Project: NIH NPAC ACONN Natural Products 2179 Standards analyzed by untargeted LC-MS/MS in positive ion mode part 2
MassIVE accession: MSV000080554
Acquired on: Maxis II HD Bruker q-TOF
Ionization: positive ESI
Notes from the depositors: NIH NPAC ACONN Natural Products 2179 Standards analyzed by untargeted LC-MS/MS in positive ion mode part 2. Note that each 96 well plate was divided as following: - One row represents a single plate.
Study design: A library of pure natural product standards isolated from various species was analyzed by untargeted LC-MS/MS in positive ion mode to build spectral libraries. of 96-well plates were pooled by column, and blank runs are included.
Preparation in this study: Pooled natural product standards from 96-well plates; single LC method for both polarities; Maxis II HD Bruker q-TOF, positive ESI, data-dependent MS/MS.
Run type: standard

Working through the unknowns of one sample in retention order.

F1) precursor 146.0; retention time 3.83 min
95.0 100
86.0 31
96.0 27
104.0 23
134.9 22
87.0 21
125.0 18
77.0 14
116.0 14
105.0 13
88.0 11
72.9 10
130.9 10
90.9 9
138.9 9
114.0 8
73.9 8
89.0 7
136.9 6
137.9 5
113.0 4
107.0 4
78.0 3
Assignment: Likely inorganic or metal-containing ion. This scan alone may not settle the call. Confidence 0.76.

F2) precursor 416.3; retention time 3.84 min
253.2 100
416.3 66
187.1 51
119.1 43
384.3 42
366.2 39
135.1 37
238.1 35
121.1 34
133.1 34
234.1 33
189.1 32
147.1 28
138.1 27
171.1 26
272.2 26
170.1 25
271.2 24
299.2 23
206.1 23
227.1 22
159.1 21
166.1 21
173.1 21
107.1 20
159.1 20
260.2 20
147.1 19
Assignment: Ion formula probably C25H38NO4+. Confidence 0.59.

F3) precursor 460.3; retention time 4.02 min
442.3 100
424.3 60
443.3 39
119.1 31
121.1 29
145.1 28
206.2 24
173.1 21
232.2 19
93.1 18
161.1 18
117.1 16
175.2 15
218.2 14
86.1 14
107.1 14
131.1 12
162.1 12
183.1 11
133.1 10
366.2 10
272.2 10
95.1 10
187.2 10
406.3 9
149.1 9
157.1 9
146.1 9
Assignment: Ion formula probably C27H42NO5+. Confidence 0.82.

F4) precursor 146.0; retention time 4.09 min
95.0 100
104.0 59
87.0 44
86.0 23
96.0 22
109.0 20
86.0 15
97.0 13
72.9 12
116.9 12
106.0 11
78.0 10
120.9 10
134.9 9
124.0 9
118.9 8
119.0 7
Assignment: Likely inorganic or metal-containing ion. This scan alone may not settle the call. Confidence 0.77.

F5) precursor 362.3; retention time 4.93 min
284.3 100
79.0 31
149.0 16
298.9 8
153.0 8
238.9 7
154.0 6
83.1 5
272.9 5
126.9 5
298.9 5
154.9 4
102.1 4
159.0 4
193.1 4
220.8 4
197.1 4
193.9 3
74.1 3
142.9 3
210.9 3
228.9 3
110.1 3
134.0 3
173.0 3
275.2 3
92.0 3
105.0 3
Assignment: Ion formula probably C23H40NO2+. This scan alone may not settle the call.

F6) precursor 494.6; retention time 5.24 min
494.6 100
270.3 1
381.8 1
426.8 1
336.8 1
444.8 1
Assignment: Ion formula C34H72N+; adduct and structure open. This scan alone may not settle the call.

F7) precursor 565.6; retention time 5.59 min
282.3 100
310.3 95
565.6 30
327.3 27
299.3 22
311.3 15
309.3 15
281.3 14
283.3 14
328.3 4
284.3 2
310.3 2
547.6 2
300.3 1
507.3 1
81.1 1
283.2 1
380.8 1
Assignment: Likely N-[2-(hexadecanoylamino)ethyl]octadecanamide, CCCCCCCCCCCCCCCCCC(=O)NCCNC(=O)CCCCCCCCCCCCCCC or a close isomer (C36H72N2O2, [M+H]+). Likely class: Fatty Acyls. Confidence 0.73.
Structure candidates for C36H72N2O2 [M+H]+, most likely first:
  N-[2-(hexadecanoylamino)ethyl]octadecanamide, CCCCCCCCCCCCCCCCCC(=O)NCCNC(=O)CCCCCCCCCCCCCCC 0.73
  something else 0.27

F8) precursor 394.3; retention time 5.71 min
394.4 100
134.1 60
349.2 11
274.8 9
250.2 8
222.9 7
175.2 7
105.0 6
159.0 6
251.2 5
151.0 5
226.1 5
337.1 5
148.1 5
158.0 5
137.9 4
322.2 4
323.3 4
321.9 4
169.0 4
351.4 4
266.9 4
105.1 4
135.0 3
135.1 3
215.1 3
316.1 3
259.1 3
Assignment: Likely DODPA, CC(C)(C)CC(C)(C)c1ccc(Nc2ccc(C(C)(C)CC(C)(C)C)cc2)cc1 (C28H43N, [M+H]+). Confidence 0.82.
Structure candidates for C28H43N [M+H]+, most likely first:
  DODPA, CC(C)(C)CC(C)(C)c1ccc(Nc2ccc(C(C)(C)CC(C)(C)C)cc2)cc1 0.82
  something else 0.18

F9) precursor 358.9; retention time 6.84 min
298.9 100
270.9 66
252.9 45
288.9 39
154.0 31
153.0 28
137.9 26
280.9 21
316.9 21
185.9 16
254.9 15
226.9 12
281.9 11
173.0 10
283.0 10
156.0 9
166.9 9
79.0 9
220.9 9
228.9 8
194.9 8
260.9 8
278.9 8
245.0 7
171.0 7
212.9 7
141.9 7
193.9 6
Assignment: Likely inorganic or metal-containing ion. This scan alone may not settle the call. Confidence 0.76.

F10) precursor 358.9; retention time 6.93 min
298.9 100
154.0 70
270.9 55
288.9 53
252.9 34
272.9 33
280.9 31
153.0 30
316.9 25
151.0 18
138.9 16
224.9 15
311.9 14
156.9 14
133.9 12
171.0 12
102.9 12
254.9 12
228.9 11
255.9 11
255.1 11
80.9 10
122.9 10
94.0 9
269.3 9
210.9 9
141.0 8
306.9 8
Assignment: Likely inorganic or metal-containing ion. This scan alone may not settle the call. Confidence 0.69.

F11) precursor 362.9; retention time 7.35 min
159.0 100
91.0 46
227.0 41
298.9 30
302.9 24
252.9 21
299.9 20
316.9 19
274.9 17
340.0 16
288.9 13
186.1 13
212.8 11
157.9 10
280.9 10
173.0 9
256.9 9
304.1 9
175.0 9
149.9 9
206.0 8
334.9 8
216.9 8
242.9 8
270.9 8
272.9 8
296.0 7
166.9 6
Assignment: Likely inorganic or metal-containing ion. This scan alone may not settle the call. Confidence 0.73.

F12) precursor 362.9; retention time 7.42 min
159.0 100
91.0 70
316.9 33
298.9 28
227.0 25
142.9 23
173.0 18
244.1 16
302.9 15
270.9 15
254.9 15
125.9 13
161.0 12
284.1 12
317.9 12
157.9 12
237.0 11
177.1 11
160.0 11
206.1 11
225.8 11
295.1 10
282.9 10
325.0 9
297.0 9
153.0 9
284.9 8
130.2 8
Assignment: Likely inorganic or metal-containing ion. This scan alone may not settle the call. Confidence 0.71.

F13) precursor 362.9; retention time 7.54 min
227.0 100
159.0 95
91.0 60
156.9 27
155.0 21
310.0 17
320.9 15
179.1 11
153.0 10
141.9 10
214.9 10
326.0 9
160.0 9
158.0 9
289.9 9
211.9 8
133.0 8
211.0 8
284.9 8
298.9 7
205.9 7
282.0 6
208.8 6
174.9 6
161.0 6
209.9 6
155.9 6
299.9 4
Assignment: Likely inorganic or metal-containing ion. This scan alone may not settle the call. Confidence 0.69.

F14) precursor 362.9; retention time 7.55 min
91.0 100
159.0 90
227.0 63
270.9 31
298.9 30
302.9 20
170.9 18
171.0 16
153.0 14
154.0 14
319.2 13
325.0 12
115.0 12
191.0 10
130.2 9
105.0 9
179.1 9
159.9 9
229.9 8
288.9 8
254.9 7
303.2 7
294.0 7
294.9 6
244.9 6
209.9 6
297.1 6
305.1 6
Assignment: Likely inorganic or metal-containing ion. This scan alone may not settle the call. Confidence 0.72.

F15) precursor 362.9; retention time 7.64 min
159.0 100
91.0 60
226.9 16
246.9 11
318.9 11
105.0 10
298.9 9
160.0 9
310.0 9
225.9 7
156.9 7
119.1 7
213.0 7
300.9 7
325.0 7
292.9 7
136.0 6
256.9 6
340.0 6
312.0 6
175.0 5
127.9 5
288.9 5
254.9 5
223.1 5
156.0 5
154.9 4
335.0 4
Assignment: Likely inorganic or metal-containing ion. This scan alone may not settle the call. Confidence 0.78.

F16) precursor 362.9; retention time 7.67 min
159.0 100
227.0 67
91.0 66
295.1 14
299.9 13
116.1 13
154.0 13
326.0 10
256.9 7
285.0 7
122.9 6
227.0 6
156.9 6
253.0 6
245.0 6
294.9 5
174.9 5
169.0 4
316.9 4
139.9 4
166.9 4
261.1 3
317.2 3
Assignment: Likely inorganic or metal-containing ion. Confidence 0.80.

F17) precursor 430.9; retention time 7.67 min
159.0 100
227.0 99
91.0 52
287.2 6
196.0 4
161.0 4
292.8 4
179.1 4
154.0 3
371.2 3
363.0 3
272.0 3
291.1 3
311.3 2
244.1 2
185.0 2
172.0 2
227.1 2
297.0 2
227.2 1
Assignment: Likely inorganic or metal-containing ion. Confidence 0.80.

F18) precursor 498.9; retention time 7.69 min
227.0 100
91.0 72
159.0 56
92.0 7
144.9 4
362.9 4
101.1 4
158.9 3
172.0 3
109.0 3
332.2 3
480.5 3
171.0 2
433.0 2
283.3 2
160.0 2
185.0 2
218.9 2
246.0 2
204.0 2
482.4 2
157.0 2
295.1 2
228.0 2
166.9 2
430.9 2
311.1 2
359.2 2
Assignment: Likely inorganic or metal-containing ion. Confidence 0.80.

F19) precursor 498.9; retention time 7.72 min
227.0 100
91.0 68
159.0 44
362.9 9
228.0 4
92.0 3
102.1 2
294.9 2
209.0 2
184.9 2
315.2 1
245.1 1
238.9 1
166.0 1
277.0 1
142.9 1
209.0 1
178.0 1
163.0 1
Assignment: Likely inorganic or metal-containing ion. Confidence 0.80.
